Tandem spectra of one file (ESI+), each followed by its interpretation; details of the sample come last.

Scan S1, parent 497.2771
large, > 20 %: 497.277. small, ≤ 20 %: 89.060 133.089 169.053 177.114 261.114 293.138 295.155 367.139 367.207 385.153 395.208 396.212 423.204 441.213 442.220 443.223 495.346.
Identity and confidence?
Ion formula probably C24H42NaO9+. A better scan would help confirm this. Estimated probability 0.69. Retention 462 s.
Peak formulas, by exact mass: 497.277 C24H42NaO9+ precursor; 441.213 C20H34NaO9+ loss of C4H8; 423.204 C20H32NaO8+ loss of C4H10O; 367.207 C18H32NaO6+ loss of C6H10O3; 367.139 C16H24NaO8+ loss of C8H18O; 293.138 C14H22NaO5+; 261.114 C15H17O4+; 177.114 C8H17O4+; 89.060 C4H9O2+

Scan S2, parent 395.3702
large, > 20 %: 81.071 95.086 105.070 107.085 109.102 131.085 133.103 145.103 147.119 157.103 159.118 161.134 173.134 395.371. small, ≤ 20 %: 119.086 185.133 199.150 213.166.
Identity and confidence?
Ion C29H47+, likely [M+H-2H2O]+ of C29H50O2; structure open. Class: Steroids and steroid derivatives. Estimated probability 0.89. Retention 467 s.
Peak formulas, by exact mass: 395.371 C29H47+ precursor; 213.166 C16H21+ loss of C13H26; 199.150 C15H19+ loss of C14H28; 185.133 C14H17+; 173.134 C13H17+; 161.134 C12H17+; 159.118 C12H15+; 157.103 C12H13+; 147.119 C11H15+; 145.103 C11H13+; 133.103 C10H13+; 131.085 C10H11+; 119.086 C9H11+; 109.102 C8H13+; 107.085 C8H11+; 105.070 C8H9+; 95.086 C7H11+; 81.071 C6H9+

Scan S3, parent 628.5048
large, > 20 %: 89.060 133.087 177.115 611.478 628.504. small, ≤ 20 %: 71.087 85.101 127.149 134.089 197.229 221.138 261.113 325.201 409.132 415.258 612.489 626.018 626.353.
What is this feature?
Ion formula probably C32H70NO10+. Class: Organooxygen compounds. A better scan would help confirm this. Estimated probability 0.90. Retention 469 s.
Peak formulas, by exact mass: 628.504 C32H70NO10+ precursor; 611.478 C32H67O10+ loss of NH3; 415.258 C18H39O10+; 325.201 C18H29O5+; 221.138 C10H21O5+; 197.229 C14H29+; 133.087 C6H13O3+; 127.149 C9H19+; 89.060 C4H9O2+; 85.101 C6H13+; 71.087 C5H11+

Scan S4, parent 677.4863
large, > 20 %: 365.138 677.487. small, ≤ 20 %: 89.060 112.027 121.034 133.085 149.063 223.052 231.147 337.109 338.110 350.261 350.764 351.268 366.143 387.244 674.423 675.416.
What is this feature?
Ion formula probably C34H70NaO11+. This ion alone may not settle the call. Retention 470 s.

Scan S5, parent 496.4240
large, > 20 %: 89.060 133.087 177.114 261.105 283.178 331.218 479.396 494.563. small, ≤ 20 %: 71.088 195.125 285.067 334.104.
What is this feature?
Ion C26H58NO7+, likely [M+NH4]+ of C26H54O7; structure open. Estimated probability 0.86. Retention 474 s.
Peak formulas, by exact mass: 479.396 C26H55O7+ loss of NH3; 283.178 C12H27O7+
Ranked candidates for C26H54O7 [M+NH4]+: 30% 3,6,9,12,15,18-Hexaoxadotriacontan-1-ol, CCCCCCCCCCCCCCOCCOCCOCCOCCOCCOCCO; 7% CCCCCCCCCCCCC(C)OCCOCCOCCOCCOCCOCCO (in silico); 63% none of these

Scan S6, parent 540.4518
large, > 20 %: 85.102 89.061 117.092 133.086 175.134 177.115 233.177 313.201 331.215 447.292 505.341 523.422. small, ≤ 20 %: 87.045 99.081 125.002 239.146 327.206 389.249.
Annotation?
Ion formula probably C28H62NO8+. A better scan would help confirm this. Estimated probability 0.74. Retention 474 s.
Peak formulas, by exact mass: 523.422 C28H59O8+ loss of NH3; 327.206 C14H31O8+; 175.134 C9H19O3+; 117.092 C6H13O2+; 99.081 C6H11O+; 87.045 C4H7O2+; 85.102 C6H13+

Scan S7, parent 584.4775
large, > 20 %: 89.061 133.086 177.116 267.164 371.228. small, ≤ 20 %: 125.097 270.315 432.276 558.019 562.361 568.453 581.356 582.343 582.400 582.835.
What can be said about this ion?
Ion formula probably C30H66NO9+. A better scan would help confirm this. Estimated probability 0.66. Retention 479 s.
Peak formulas, by exact mass: 371.228 C16H35O9+; 270.315 C18H40N+; 133.086 C6H13O3+; 125.097 C8H13O+; 89.061 C4H9O2+

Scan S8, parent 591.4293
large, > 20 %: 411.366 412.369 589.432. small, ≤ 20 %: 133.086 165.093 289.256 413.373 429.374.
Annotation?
Ion formula probably C35H59O7+. Estimated probability 0.72. Retention 480 s.
Peak formulas, by exact mass: 429.374 C29H49O2+ loss of C6H10O5; 411.366 C29H47O+ loss of C6H12O6
Ranked candidates for C35H58O7 [M+H]+: 29% CCC(CCC(C)C1CCC2C3C(=O)C=C4CC(OC5OC(CO)C(O)C(O)C5O)CCC4(C)C3CCC12C)C(C)C; 71% none of these

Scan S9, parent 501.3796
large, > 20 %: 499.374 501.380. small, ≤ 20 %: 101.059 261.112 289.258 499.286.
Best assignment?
Ion formula probably C26H54NaO7+. This ion alone may not settle the call. Retention 484 s.

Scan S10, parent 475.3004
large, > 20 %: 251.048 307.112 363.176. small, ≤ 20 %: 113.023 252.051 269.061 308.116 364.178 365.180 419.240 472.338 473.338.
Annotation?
Ion C28H44O4P+, likely [M+H]+ of C28H43O4P; structure open. Class: Organic phosphoric acids and derivatives. Estimated probability 0.90. Retention 485 s.
Peak formulas, by exact mass: 419.240 C24H36O4P+ loss of C4H8; 363.176 C20H28O4P+ loss of C8H16; 307.112 C16H20O4P+ loss of C12H24
Ranked candidates for C28H43O4P [M+H]+: 30% bis(2,4-ditert-butylphenyl) hydrogen phosphate, CC(C)(C)c1ccc(OP(=O)(O)Oc2ccc(C(C)(C)C)cc2C(C)(C)C)c(C(C)(C)C)c1; 7% bis(2,6-ditert-butylphenyl) hydrogen phosphate, CC(C)(C)c1cccc(C(C)(C)C)c1OP(=O)(O)Oc1c(C(C)(C)C)cccc1C(C)(C)C; 4% CC(C)(C)CC(C)(C)c1ccc(OP(=O)(O)Oc2ccc(C(C)(C)CC(C)(C)C)cc2)cc1; 3% bis(3,5-ditert-butylphenyl) hydrogen phosphate, CC(C)(C)c1cc(OP(=O)(O)Oc2cc(C(C)(C)C)cc(C(C)(C)C)c2)cc(C(C)(C)C)c1; 56% none of these

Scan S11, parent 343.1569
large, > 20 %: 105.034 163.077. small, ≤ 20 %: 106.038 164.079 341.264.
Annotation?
[M+H]+ of C20H22O5; best candidate, uncertain: Di(propylene glycol) dibenzoate, CC(COCC(C)OC(=O)c1ccccc1)OC(=O)c1ccccc1. Class: Benzene and substituted derivatives. Estimated probability 0.61. Retention 492 s.
Peak formulas, by exact mass: 163.077 C10H11O2+ loss of C10H12O3; 105.034 C7H5O+
Ranked candidates for C20H22O5 [M+H]+: 61% Di(propylene glycol) dibenzoate, CC(COCC(C)OC(=O)c1ccccc1)OC(=O)c1ccccc1; 11% 2-(2-benzoyloxypropoxy)propyl benzoate, CC(COC(=O)c1ccccc1)OCC(C)OC(=O)c1ccccc1; 10% 3-(3-benzoyloxypropoxy)propyl benzoate, O=C(OCCCOCCCOC(=O)c1ccccc1)c1ccccc1; 9% 2-(1-benzoyloxypropan-2-yloxy)propyl benzoate, CC(COC(=O)c1ccccc1)OC(C)COC(=O)c1ccccc1; 9% none of these

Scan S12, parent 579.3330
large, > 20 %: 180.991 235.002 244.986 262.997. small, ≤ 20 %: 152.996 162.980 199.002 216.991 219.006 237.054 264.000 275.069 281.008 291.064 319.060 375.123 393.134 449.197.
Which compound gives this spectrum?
Ion formula probably C28H52O10P+. A better scan would help confirm this. Retention 494 s.

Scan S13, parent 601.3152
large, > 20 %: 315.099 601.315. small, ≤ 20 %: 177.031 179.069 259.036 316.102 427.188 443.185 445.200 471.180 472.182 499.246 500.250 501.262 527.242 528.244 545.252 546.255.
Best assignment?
Ion C28H51NaO10P+, likely [M+Na]+ of C28H51O10P; structure open. A better scan would help confirm this. Estimated probability 0.78. Retention 494 s.
Peak formulas, by exact mass: 601.315 C28H51NaO10P+ precursor; 545.252 C24H43NaO10P+ loss of C4H8; 527.242 C24H41NaO9P+ loss of C4H10O; 471.180 C20H33NaO9P+ loss of C8H18O; 427.188 C19H33NaO7P+ loss of C9H18O3

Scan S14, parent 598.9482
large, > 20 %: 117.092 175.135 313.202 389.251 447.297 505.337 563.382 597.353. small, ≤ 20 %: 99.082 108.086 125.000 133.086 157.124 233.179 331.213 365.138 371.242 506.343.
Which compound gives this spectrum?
Not annotated. Retention 503 s.

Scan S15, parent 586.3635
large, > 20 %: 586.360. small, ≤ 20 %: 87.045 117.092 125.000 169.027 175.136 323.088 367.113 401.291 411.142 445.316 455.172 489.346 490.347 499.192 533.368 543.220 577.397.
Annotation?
Small ions: 87.045 C4H7O2+. Retention 504 s.

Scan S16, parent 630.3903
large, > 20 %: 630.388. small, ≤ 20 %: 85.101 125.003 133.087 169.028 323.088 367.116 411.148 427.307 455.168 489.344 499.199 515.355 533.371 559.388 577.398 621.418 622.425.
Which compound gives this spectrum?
Neutral losses: C8H13NO5 to 427.307. Small ions: 85.101 C6H13+. Retention 505 s.

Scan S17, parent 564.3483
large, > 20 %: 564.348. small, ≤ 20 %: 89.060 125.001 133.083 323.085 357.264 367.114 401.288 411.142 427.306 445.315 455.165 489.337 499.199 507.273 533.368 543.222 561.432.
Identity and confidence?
Small ions: 89.060 C4H9O2+. Often a marker: 89.060 (polyethylene glycol unit); isomers are possible. Retention 505 s.

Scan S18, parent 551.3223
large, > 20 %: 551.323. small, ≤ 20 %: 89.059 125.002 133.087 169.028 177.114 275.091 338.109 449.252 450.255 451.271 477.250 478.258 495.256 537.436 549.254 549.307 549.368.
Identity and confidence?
Ion formula probably C33H44FN2O4+. A better scan would help confirm this. Estimated probability 0.71. Retention 506 s.
Peak formulas, by exact mass: 551.323 C33H44FN2O4+ precursor; 477.250 C30H34FO4+ loss of C3H10N2; 451.271 C31H35N2O+ loss of C2H9FO3; 449.252 C29H34FO3+ loss of C4H10N2O
Ranked candidates for C33H43FN2O4 [M+H]+: 27% Cc1nc2c(cc(C3CCC(C)(C)CC3)n2C)c(-c2cc(F)c3c(c2C)CCCO3)c1C(OC(C)(C)C)C(=O)O; 73% none of these

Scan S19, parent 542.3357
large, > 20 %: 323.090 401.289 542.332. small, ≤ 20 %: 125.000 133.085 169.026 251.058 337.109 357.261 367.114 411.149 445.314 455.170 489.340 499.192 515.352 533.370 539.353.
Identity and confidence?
No confident match or formula. Retention 506 s.

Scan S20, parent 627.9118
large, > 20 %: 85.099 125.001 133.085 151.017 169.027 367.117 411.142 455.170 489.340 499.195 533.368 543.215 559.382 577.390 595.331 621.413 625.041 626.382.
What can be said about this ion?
Small ions: 85.099 C6H13+. Retention 507 s.

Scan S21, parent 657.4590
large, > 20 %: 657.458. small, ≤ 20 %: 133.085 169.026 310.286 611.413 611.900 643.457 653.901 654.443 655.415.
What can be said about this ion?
Ion formula probably C34H66NaO10+. A better scan would help confirm this. Retention 511 s.

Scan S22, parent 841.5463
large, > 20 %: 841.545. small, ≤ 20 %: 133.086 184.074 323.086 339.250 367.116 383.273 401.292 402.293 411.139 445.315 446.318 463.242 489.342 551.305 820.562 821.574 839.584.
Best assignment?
Not annotated. Retention 518 s.

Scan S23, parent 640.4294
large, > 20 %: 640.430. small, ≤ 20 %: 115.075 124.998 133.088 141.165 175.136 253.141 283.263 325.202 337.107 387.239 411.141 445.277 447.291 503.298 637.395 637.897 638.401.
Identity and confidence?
Small ions: 141.165 C10H21+. Retention 523 s.

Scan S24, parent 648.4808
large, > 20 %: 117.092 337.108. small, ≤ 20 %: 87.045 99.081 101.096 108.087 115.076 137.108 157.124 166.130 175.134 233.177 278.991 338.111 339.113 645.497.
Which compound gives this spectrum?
Small ions: 137.108 C8H13N2+, 87.045 C4H7O2+. Retention 529 s.

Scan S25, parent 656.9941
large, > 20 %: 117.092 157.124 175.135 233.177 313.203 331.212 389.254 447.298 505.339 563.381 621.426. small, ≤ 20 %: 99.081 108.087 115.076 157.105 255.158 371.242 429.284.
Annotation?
Small ions: 157.124 C9H17O2+. Retention 529 s.

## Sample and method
Organism: Homo sapiens
Mass spectrometer: maXis
Preparation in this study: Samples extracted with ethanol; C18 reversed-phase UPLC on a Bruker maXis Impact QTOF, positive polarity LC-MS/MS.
Clinical group: healthy late preterm infant
Method: C18 RP-UPLC maXis Impact positive mode
Material: feces
